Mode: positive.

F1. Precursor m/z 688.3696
120.0755; 5 <C3H10N3O2+> | 126.0465; 4 | 147.0668; 5 <C7H7N4+> |
185.0916; 4 | 195.0351; 4 | 195.1130; 5 <C10H15N2O2+> |
204.0937; 3 | 217.1308; 3 | 233.1618; 11 |
234.1093; 15 | 282.1378; 8 | 296.1569; 3 |
300.1549; 4 | 331.1552; 22 | 332.1617; 12 |
337.2034; 3 | 363.1447; 4 | 428.2144; 100 |
429.2013; 20 <C23H29N2O6+> | 430.2134; 4 | 506.4183; 3 |
539.9567; 5 | 622.0289; 12
Interpretation: Best ion formula, uncertain: C38H50N5O7+. (p = 0.51). It comes off at 2.8 min.

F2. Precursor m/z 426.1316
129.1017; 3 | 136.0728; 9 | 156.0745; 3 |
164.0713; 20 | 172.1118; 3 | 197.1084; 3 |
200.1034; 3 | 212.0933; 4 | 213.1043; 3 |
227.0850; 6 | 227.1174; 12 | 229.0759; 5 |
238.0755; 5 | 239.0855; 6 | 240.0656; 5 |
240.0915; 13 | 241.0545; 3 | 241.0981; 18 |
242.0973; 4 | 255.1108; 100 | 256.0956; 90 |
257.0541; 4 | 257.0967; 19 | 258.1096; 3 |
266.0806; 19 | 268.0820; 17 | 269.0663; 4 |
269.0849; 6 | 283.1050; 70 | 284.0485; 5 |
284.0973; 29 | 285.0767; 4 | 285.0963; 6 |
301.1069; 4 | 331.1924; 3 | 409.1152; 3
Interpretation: Tentative formulas, best first: C18H24N3O7S+ 0.22. It comes off at 2.9 min.

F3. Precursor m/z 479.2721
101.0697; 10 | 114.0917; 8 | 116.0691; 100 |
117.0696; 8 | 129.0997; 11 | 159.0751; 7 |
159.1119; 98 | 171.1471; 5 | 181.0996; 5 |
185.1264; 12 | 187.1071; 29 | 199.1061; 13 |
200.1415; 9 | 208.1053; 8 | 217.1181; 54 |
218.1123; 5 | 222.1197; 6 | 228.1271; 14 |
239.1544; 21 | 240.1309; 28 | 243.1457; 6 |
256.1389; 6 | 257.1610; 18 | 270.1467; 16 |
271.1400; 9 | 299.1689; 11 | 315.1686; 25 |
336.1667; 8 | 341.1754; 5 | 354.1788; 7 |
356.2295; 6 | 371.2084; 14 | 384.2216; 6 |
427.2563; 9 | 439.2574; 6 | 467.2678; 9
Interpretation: Small ions: 116.0691 C5H10NO2+, 101.0697 C4H9N2O+. It comes off at 3.0 min.

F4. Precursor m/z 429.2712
116.0692; 20 | 120.0827; 8 | 129.1017; 10 <C6H13N2O+> |
136.0731; 12 | 152.1063; 15 <C9H14NO+> | 169.1355; 10 |
171.1112; 6 <C8H15N2O2+> | 173.1281; 25 <C8H17N2O2+> | 181.0989; 12 |
184.0627; 6 | 187.1418; 38 | 197.1269; 100 <C10H17N2O2+> |
198.0790; 8 | 200.1420; 7 <C14H18N+> | 201.1252; 6 |
210.1028; 6 <C13H12N3+> | 212.0999; 9 | 215.0941; 9 |
215.1381; 48 <C10H19N2O3+> | 216.1465; 7 | 227.1052; 10 <C15H15O2+> |
236.1417; 6 <C17H18N+> | 240.0827; 10 | 242.0846; 6 |
242.1036; 9 <C11H16NO5+> | 255.0811; 7 | 255.1122; 27 |
256.0591; 10 | 256.1047; 26 | 268.0468; 9 |
283.0668; 13 | 283.1053; 29 | 284.1105; 26 |
285.1051; 9 | 316.1441; 7 | 327.2123; 10
Interpretation: Best ion formula, uncertain: C20H37N4O6+. A better scan would help confirm this. (p = 0.71). It comes off at 3.0 min.

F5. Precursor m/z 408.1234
110.0697; 9 <C5H8N3+> | 112.0816; 6 | 115.0877; 7 <C5H11N2O+> |
116.0676; 17 | 120.0765; 11 <C3H10N3O2+> | 129.1018; 14 <C6H13N2O+> |
136.0735; 7 | 140.0829; 8 | 173.0811; 5 <C8H13O4+> |
185.1272; 6 <C9H17N2O2+> | 186.1203; 6 | 201.1302; 5 |
210.0960; 9 | 211.1445; 5 | 212.1037; 8 <C9H14N3O3+> |
226.1218; 6 | 227.1144; 27 | 228.1210; 6 <C11H18NO4+> |
238.0852; 10 | 240.0883; 18 | 241.0969; 10 <C14H13N2O2+> |
243.1387; 7 <C16H19O2+> | 253.1629; 23 | 254.1700; 6 |
255.1105; 100 | 256.1170; 19 | 261.1356; 6 |
266.0804; 24 | 268.0826; 24 | 268.1762; 5 |
269.0881; 8 | 270.1817; 7 | 283.1045; 77 |
284.1026; 11 <C15H14N3O3+> | 287.2148; 6 | 398.2923; 9
Interpretation: Ion C18H22N3O6S+, likely [M+H]+ of C18H21N3O6S; structure open. (p = 0.77). It comes off at 3.2 min.

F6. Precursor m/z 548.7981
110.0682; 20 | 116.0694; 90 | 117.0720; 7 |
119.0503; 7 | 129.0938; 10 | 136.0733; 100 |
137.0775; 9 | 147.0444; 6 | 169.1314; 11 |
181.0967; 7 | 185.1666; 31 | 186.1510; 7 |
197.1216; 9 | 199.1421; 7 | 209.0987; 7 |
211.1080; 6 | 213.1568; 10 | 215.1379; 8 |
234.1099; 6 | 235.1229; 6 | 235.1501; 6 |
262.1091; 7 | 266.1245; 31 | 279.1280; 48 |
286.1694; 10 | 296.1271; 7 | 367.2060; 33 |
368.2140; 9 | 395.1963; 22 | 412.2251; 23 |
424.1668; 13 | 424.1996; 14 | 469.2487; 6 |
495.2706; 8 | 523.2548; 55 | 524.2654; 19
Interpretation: Small ions: 116.0694 C5H10NO2+. It comes off at 3.3 min.

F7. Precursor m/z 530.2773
105.0734; 16 <C5H13S+> | 126.0212; 62 <C2H8NO3S+> | 159.1144; 13 |
173.1257; 13 | 185.1303; 14 | 189.1254; 19 |
197.1302; 20 | 199.1424; 23 | 208.0606; 73 <C10H10NO4+> |
209.1297; 26 | 211.1470; 24 <C16H19+> | 222.0822; 17 |
223.1429; 18 | 225.1271; 18 <C16H17O+> | 227.1390; 38 |
235.1382; 15 | 239.1826; 14 <C15H27S+> | 241.1638; 12 |
253.1407; 14 | 305.2101; 13 <C19H29O3+> | 317.2229; 25 |
333.1815; 18 | 333.2231; 51 | 335.2078; 33 <C16H31O7+> |
335.2392; 82 | 337.2178; 13 | 337.2468; 31 |
351.2290; 49 <C24H31O2+> | 353.2419; 23 | 458.2316; 25 |
460.2489; 100 | 461.2474; 14 | 462.2606; 70 |
476.2401; 27 | 478.2630; 77 | 479.2624; 13 <C26H39O8+ loss of H5NS>
Interpretation: Best ion formula, uncertain: C26H44NO8S+. Class: Steroids and steroid derivatives. (p = 0.90). It comes off at 3.9 min.

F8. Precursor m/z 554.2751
107.0789; 3 | 148.0029; 49 | 149.9990; 4 |
230.0486; 7 <C9H12NO4S+> | 255.2117; 3 | 335.2291; 6 |
353.2536; 3 | 393.2314; 9 <C19H37O6S+> | 394.2319; 6 |
411.2466; 19 | 412.2415; 5 | 429.2598; 19 <C24H38NaO5+> |
430.2658; 5 | 431.2741; 3 | 447.2652; 3 |
459.3125; 4 | 460.2506; 4 | 482.2281; 8 |
500.2415; 19 | 501.2345; 4 | 518.1528; 4 |
518.2139; 14 | 518.2540; 20 | 519.2200; 3 |
519.2549; 8 | 520.1715; 4 | 520.2573; 3 |
521.2369; 3 | 522.2254; 6 | 534.1564; 4 |
534.2192; 16 | 535.2255; 9 | 536.2409; 17 |
537.2552; 9 | 552.0709; 6 | 552.2253; 100
Interpretation: Ion C26H45NNaO8S+, likely [M+Na]+ of C26H45NO8S; structure open. (p = 0.94). It comes off at 4.0 min.

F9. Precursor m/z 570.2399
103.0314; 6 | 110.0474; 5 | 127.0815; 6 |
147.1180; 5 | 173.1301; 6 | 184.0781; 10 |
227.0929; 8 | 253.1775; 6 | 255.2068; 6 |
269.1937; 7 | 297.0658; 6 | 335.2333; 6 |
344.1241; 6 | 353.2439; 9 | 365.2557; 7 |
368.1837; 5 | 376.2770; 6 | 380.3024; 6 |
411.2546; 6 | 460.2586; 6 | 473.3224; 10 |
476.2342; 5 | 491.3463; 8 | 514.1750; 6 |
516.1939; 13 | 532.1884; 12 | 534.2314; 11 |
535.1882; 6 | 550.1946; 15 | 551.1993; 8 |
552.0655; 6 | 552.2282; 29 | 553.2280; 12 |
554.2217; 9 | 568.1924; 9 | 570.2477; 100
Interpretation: Neutral losses: H2O to 552.2282, C4H8 to 514.1750. It comes off at 4.0 min.

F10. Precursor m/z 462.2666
105.0699; 19 <C8H9+> | 107.0840; 14 | 119.0810; 13 |
126.0201; 100 | 131.0846; 14 <C10H11+> | 133.0995; 18 |
145.1004; 22 <C11H13+> | 147.1178; 21 <C11H15+> | 157.1005; 25 <C12H13+> |
159.1154; 39 <C12H15+> | 161.1283; 17 | 171.1173; 21 <C13H15+> |
173.1279; 25 | 175.1492; 13 <C13H19+> | 183.1142; 20 |
185.1306; 51 <C14H17+> | 197.1301; 17 | 199.1463; 66 <C15H19+> |
201.1641; 18 <C15H21+> | 208.0612; 64 <C10H10NO4+> | 209.1309; 64 <C16H17+> |
211.1492; 30 <C16H19+> | 213.1647; 46 <C16H21+> | 214.1678; 13 |
225.1620; 23 <C17H21+> | 227.1432; 64 <C16H19O+> | 227.1783; 35 <C17H23+> |
228.1461; 16 | 237.1638; 13 <C18H21+> | 241.1934; 15 <C18H25+> |
243.1741; 16 <C17H23O+> | 295.2425; 15 | 319.2414; 44 <C24H31+> |
337.2493; 80 <C24H33O+> | 338.2574; 19 | 462.2627; 47 <precursor>
Interpretation: Best ion formula, uncertain: C26H40NO4S+. (p = 0.64). It comes off at 4.0 min.

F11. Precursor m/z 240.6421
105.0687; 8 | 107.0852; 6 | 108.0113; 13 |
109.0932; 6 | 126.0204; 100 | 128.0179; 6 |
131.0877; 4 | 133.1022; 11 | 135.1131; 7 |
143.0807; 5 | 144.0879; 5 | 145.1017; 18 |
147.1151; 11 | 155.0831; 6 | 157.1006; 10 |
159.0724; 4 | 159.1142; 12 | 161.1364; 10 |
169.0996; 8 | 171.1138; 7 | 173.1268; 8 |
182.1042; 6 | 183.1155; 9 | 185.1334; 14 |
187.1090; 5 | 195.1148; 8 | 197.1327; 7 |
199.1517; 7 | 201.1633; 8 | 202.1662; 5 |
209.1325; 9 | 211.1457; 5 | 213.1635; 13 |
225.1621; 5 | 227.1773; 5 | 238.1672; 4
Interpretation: Unknown. It comes off at 4.2 min.

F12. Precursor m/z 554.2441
191.1015; 1 <C7H15N2O4+> | 392.1299; 1 <C26H18NO3+> | 393.2887; 1 |
410.0749; 1 | 417.3152; 1 | 462.2732; 1 |
500.1642; 1 | 500.2021; 4 <C25H30N3O8+ loss of C4H6> | 500.2460; 1 |
502.2078; 1 | 502.2639; 1 | 518.2272; 6 <C29H32N3O6+ loss of 2 H2O> |
519.2367; 3 | 536.2368; 15 <C29H34N3O7+ loss of H2O> | 537.2389; 4 |
538.2418; 2 | 554.2440; 100 <precursor>
Interpretation: Best ion formula, uncertain: C29H36N3O8+. A better scan would help confirm this. (p = 0.73). It comes off at 4.3 min.

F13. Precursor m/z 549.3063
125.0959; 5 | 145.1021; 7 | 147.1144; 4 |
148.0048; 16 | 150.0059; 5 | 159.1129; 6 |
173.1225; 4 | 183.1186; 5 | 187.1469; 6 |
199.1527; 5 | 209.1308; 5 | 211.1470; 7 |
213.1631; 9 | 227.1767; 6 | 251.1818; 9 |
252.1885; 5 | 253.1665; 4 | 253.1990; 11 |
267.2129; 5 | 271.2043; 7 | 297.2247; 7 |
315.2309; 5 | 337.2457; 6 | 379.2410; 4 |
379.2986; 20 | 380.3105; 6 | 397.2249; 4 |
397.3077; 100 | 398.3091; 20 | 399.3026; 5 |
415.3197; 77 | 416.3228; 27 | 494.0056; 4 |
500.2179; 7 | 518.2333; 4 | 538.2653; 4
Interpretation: The ion is C27H49O9S+. A better scan would help confirm this. Much of the strong signal is not assigned to this ion. It comes off at 4.4 min.

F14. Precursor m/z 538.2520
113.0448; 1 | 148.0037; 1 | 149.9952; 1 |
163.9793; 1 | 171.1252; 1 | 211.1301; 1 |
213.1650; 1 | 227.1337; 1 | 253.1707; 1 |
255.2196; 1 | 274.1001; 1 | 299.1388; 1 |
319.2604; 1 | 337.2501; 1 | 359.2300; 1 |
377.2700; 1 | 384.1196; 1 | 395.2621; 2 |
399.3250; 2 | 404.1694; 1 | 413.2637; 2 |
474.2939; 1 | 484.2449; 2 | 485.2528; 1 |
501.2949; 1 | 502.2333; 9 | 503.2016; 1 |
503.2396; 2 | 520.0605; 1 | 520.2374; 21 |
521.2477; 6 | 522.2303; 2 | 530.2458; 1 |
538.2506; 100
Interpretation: Neutral losses: 2 H2O to 502.2333. Tentative formulas, best first: C27H37N3NaO7+ 0.16. It comes off at 4.7 min.

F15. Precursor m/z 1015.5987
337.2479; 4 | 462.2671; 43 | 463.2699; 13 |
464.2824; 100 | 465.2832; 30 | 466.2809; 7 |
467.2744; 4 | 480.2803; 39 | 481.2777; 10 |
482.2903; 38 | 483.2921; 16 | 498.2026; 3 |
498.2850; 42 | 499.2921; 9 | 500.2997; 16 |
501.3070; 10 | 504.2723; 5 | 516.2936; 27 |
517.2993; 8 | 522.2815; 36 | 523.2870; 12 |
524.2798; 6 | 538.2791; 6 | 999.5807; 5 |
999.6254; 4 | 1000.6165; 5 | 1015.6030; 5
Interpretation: Best ion formula, uncertain: C54H88NaO16+. Another ion of the same compound would help confirm this. It comes off at 4.7 min.

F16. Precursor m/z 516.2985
126.0193; 55 <C5H4NO3+> | 133.0997; 10 <C10H13+> | 147.1148; 14 |
157.1004; 12 <C12H13+> | 159.1145; 15 | 161.1325; 24 <C12H17+> |
175.1464; 22 <C13H19+> | 177.1279; 15 <C12H17O+> | 185.1322; 17 <C14H17+> |
189.1601; 16 | 197.1338; 11 <C15H17+> | 199.1466; 21 <C15H19+> |
201.1632; 31 <C15H21+> | 208.0615; 71 <C10H10NO4+> | 209.1311; 27 <C16H17+> |
211.1463; 11 <C16H19+> | 213.1632; 34 <C16H21+> | 215.1824; 28 <C13H27S+> |
227.1418; 42 <C16H19O+> | 227.1835; 20 <C14H27S+> | 229.1577; 20 <C16H21O+> |
241.1898; 15 | 262.1094; 13 <C11H20NO4S+> | 295.2336; 12 |
319.2379; 37 | 321.2568; 11 <C24H33+> | 337.2527; 92 |
338.2533; 16 | 339.2619; 25 | 354.1707; 14 |
399.3254; 13 | 462.2615; 91 | 463.2670; 28 |
464.2825; 100 | 465.2828; 29 <C26H41O7+ loss of H5NS> | 502.2326; 22
Interpretation: The ion is C26H46NO7S+. Class: Steroids and steroid derivatives. (p = 0.98). It comes off at 4.7 min.

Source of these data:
Source given for the study: animalia
Instrument: maXis
Preparation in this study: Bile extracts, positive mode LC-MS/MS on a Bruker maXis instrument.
Method: positive mode LC-MS/MS, maXis
Material: bile
Title: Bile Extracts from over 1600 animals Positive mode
Keywords: Bile Acids, Animals, Bile Salts
